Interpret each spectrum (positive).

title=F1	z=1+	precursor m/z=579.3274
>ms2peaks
449.193  10 C20H34O9P+ (loss of C8H18O)
319.058  14
262.995  100 C8H8O8P+
244.984  28 C8H6O7P+
237.052  10 C8H14O6P+
235.000  75 C7H8O7P+
219.005  18 C7H8O6P+
216.990  16 C7H6O6P+
207.005  8 C6H8O6P+
191.010  8 C6H8O5P+
180.989  91 C4H6O6P+
162.979  19 C4H4O5P+
152.995  26 C3H6O5P+
145.005  14 C5H6O3P+
ID: Best ion formula, uncertain: C28H52O10P+. It comes off at 444 s.

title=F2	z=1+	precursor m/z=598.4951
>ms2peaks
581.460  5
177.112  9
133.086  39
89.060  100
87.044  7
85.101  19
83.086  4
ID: Small ions: 133.086 C6H13O3+, 89.060 C4H9O2+, 87.044 C4H7O2+, 85.101 C6H13+. Commonly read as 133.086 (polyethylene glycol unit), 89.060 (polyethylene glycol unit), though other structures fit. Formula: undetermined. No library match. It comes off at 452 s.

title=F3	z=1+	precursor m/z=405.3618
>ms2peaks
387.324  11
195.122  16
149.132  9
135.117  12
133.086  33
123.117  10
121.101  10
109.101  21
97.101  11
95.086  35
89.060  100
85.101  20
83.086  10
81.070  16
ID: Small ions: 149.132 C11H17+, 135.117 C10H15+, 133.086 C6H13O3+, 123.117 C9H15+, 109.101 C8H13+, 97.101 C7H13+, 95.086 C7H11+, 89.060 C4H9O2+, 85.101 C6H13+, 83.086 C6H11+, 81.070 C6H9+. Commonly read as 133.086 (polyethylene glycol unit), 89.060 (polyethylene glycol unit), though other structures fit. Formula: undetermined. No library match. It comes off at 460 s.

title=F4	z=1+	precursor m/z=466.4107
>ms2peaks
449.384  15 C25H53O6+ (loss of NH3)
239.149  14 C10H23O6+
177.112  6
151.096  5 C6H15O4+
133.086  39
97.101  4 C7H13+
89.060  100
85.101  19 C6H13+
ID: [M+NH4]+ of C25H52O6; a weak lead is CCCCCCCCCCCCCCCOCCOCCOCCOCCOCCO or something close to it. Class: Organooxygen compounds. It comes off at 456 s.
Candidates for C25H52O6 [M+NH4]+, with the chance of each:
- CCCCCCCCCCCCCCCOCCOCCOCCOCCOCCO 53%
- none of these 47%

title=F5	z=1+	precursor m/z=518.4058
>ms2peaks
483.367  36 C28H51O6+ (loss of H2O + NH3)
313.273  95 C19H37O3+
245.138  64 C12H21O5+
227.128  100 C12H19O4+
189.112  57 C9H17O4+
171.102  20 C9H15O3+
125.096  75
109.101  12 C8H13+
107.086  15 C8H11+
97.101  51 C7H13+
95.086  20 C7H11+
85.101  9 C6H13+
83.086  19 C6H11+
81.070  15 C6H9+
ID: Best ion formula, uncertain: C28H56NO7+. It comes off at 462 s.

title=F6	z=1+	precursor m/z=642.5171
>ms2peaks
625.490  5 C33H69O10+ (loss of NH3)
177.112  11 C8H17O4+
133.086  40 C6H13O3+
117.091  8 C6H13O2+
111.117  5 C8H15+
97.101  6 C7H13+
89.060  100 C4H9O2+
87.044  6 C4H7O2+
85.101  21 C6H13+
83.086  5 C6H11+
ID: Ion C33H72NO10+, likely [M+NH4]+ of C33H68O10; structure open. A better scan would help confirm this. It comes off at 451 s.
Candidates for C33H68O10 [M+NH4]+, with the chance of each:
- CCCCCCCCCCCCOCCOCCOCCOCCOCCOCCOCCOCCOCCOC(C)C 12%
- none of these 88%

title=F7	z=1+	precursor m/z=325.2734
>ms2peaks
279.232  60 C18H31O2+ (loss of C2H6O)
169.122  35 C10H17O2+ (loss of C10H20O)
135.117  23 C10H15+ (loss of C10H22O3)
133.101  11 C10H13+ (loss of C10H24O3)
127.112  19 C8H15O+ (loss of C12H22O2)
125.096  12
123.117  22 C9H15+
121.101  18
109.101  65 C8H13+
107.085  16 C8H11+
95.085  100 C7H11+
93.070  16 C7H9+
83.086  11 C6H11+
81.070  86 C6H9+
ID: Ion C20H37O3+, likely [M+H]+ of C20H36O3; structure open. It comes off at 447 s.

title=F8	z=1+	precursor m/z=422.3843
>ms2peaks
405.358  29 C23H49O5+ (loss of NH3)
195.123  32 C8H19O5+
177.111  7
133.086  40
107.070  5 C4H11O3+
97.101  5 C7H13+
89.060  100
85.101  15 C6H13+
ID: [M+NH4]+ of C23H48O5; a weak lead is 2-[2-[2-(2-pentadecoxyethoxy)ethoxy]ethoxy]ethanol, CCCCCCCCCCCCCCCOCCOCCOCCOCCO or something close to it. Class: Organooxygen compounds. It comes off at 458 s.
Candidates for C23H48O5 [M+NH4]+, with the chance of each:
- 2-[2-[2-(2-pentadecoxyethoxy)ethoxy]ethoxy]ethanol, CCCCCCCCCCCCCCCOCCOCCOCCOCCO 56%
- none of these 44%

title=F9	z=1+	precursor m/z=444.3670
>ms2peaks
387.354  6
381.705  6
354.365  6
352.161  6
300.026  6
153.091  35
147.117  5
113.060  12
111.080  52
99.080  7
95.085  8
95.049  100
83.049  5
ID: Tentative formulas, best first: C25H50NO5+ (score 0.90, explains 75%). Assuming C25H50NO5+: main product ions: 153.091 C9H13O2+, 147.117 C11H15+, 113.060 C6H9O2+, 111.080 C7H11O+, 99.080 C6H11O+, 95.085 C7H11+, 95.049 C6H7O+, 83.049 C5H7O+. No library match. It comes off at 468 s.

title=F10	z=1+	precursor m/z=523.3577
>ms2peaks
523.360  100 C28H52NaO7+ precursor
475.659  3
407.196  3
313.274  10 C19H37O3+
299.211  2
281.103  2
271.725  2
267.120  4 C12H20NaO5+
211.094  21 C9H16NaO4+
140.126  2
109.101  6 C8H13+
95.085  4 C7H11+
85.101  3 C6H13+
81.070  3 C6H9+
ID: Best ion formula, uncertain: C28H52NaO7+. It comes off at 461 s.

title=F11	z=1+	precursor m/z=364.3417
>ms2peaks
347.315  22 C20H43O4+ (loss of NH3)
151.096  44 C6H15O4+
133.086  18
109.101  6 C8H13+
107.070  5 C4H11O3+
95.085  6 C7H11+
89.060  100
85.101  22 C6H13+
83.086  7 C6H11+
ID: [M+NH4]+ of C20H42O4; a weak lead is 2-[2-(2-tetradecoxyethoxy)ethoxy]ethanol, CCCCCCCCCCCCCCOCCOCCOCCO or something close to it. Class: Organooxygen compounds. It comes off at 441 s.
Candidates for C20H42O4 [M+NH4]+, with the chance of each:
- 2-[2-(2-tetradecoxyethoxy)ethoxy]ethanol, CCCCCCCCCCCCCCOCCOCCOCCO 61%
- none of these 39%

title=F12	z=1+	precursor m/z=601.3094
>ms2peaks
601.309  100 C28H51NaO10P+ precursor
545.251  7 C24H43NaO10P+ (loss of C4H8)
527.239  11 C24H41NaO9P+ (loss of C4H10O)
499.244  24
461.080  6
377.405  6
315.097  45 C12H21NaO6P+
259.033  23 C8H13NaO6P+
179.067  11 C8H12NaO3+
179.020  7
102.103  5
ID: Ion C28H51NaO10P+, likely [M+Na]+ of C28H51O10P; structure open. A better scan would help confirm this. It comes off at 446 s.

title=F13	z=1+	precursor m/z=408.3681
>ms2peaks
391.341  21 C22H47O5+ (loss of NH3)
195.122  24 C8H19O5+
177.112  9
151.097  5 C6H15O4+
133.086  32
89.060  100
85.101  21 C6H13+
ID: [M+NH4]+ of C22H46O5; a weak lead is 2-[2-[2-(2-tetradecoxyethoxy)ethoxy]ethoxy]ethanol, CCCCCCCCCCCCCCOCCOCCOCCOCCO or something close to it. Class: Organooxygen compounds. It comes off at 438 s.
Candidates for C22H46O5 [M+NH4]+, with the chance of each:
- 2-[2-[2-(2-tetradecoxyethoxy)ethoxy]ethoxy]ethanol, CCCCCCCCCCCCCCOCCOCCOCCOCCO 68%
- none of these 32%

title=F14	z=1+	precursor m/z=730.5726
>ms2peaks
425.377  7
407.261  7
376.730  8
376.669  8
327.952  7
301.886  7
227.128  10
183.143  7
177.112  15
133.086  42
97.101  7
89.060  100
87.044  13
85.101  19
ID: Small ions: 97.101 C7H13+, 89.060 C4H9O2+, 87.044 C4H7O2+, 85.101 C6H13+. Commonly read as 89.060 (polyethylene glycol unit), though other structures fit. Formula: undetermined. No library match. It comes off at 449 s.

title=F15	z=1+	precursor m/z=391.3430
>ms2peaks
195.123  12 C8H19O5+ (loss of C14H28)
177.112  5
151.096  4 C6H15O4+
149.023  5
133.086  26
109.101  5 C8H13+
107.070  5 C4H11O3+
97.101  6 C7H13+
95.085  7 C7H11+
89.060  100
85.101  27 C6H13+
83.086  5 C6H11+
81.070  6 C6H9+
ID: [M+H]+ of C22H46O5; a weak lead is 2-[2-[2-(2-tetradecoxyethoxy)ethoxy]ethoxy]ethanol, CCCCCCCCCCCCCCOCCOCCOCCOCCO or something close to it. Class: Organooxygen compounds. It comes off at 440 s.
Candidates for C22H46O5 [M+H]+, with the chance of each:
- 2-[2-[2-(2-tetradecoxyethoxy)ethoxy]ethoxy]ethanol, CCCCCCCCCCCCCCOCCOCCOCCOCCO 37%
- none of these 63%

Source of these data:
Study organism: Homo sapiens
Instrument: Q Exactive
Study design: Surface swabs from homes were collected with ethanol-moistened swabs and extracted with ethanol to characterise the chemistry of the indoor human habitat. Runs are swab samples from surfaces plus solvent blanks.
Setting: house
Extract: ethanol
Material: surface swab
Project: Homechem LCMS data
